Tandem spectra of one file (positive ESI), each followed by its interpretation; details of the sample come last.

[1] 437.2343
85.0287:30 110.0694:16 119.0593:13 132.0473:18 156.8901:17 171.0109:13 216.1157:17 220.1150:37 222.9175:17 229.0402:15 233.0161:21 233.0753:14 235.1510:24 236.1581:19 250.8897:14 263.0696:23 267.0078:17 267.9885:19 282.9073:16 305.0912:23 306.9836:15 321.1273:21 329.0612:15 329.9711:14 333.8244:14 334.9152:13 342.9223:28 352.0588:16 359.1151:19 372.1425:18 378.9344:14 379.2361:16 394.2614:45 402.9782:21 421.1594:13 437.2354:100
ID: Fragments with one fitting formula: 85.0287 C4H5O2+. Elutes at 3.0 min.

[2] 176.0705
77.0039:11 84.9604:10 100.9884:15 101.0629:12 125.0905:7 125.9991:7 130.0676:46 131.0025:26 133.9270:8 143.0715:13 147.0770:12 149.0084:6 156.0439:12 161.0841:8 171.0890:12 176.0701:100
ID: Best ion formula, uncertain: C10H10NO2+. Elutes at 4.1 min.

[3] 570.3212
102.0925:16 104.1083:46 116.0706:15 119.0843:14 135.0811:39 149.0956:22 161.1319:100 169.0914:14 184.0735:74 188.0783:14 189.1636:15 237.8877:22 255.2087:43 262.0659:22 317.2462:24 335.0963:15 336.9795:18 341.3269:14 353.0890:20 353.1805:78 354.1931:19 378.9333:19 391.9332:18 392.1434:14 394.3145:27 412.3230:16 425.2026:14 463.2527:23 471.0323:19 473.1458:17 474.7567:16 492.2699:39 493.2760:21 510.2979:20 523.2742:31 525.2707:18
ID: Fragments with one fitting formula: 135.0811 C9H11O+, 116.0706 C5H10NO2+. Elutes at 4.4 min.

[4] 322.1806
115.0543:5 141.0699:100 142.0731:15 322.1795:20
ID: Composition C21H24NO2+; not identified further. A better scan would help confirm this. Elutes at 4.4 min.
Fragment ions: 322.1795: precursor; 141.0699: C11H9+ (loss of C10H15NO2); 115.0543: C9H7+

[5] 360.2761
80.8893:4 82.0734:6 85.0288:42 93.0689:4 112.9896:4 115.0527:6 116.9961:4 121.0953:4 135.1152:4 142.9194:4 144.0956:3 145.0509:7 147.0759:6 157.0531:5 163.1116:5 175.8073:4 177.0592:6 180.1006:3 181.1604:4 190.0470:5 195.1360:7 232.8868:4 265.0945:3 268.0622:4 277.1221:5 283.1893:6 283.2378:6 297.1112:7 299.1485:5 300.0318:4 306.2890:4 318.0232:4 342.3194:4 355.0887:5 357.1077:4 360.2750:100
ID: Best ion formula, uncertain: C19H38NO5+. A better scan would help confirm this. Elutes at 5.6 min.

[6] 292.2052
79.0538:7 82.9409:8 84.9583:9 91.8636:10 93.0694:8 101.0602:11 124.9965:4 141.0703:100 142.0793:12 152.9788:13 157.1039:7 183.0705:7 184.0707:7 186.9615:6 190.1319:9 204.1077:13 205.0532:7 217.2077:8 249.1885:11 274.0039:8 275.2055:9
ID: Best ion formula, uncertain: C21H26N+. Likely class: Naphthalenes. Elutes at 5.8 min.
Fragment ions: 141.0703: C11H9+ (loss of C10H17N); 93.0694: C7H9+ (loss of C14H17N); 79.0538: C6H7+

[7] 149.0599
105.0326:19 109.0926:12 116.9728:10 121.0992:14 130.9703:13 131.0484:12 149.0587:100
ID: [M+H]+ of C9H8O2; best candidate, uncertain: Cinnamic acid, O=C(O)C=Cc1ccccc1. Elutes at 7.1 min.

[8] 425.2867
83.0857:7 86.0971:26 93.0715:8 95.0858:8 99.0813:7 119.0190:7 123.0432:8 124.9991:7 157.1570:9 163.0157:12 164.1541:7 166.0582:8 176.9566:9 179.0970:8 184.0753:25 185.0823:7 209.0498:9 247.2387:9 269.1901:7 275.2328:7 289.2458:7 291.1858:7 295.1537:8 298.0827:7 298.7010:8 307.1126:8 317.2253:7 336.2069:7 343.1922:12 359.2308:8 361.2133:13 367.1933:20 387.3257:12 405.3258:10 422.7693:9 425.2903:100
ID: Fragments with one fitting formula: 95.0858 C7H11+, 83.0857 C6H11+. Elutes at 10.3 min.

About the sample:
Source: Homo sapiens
MS platform: maXis 4G
Preparation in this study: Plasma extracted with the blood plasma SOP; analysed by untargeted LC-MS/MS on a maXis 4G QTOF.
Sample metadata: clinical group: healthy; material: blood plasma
Data set: Nobel twin study blood plasma
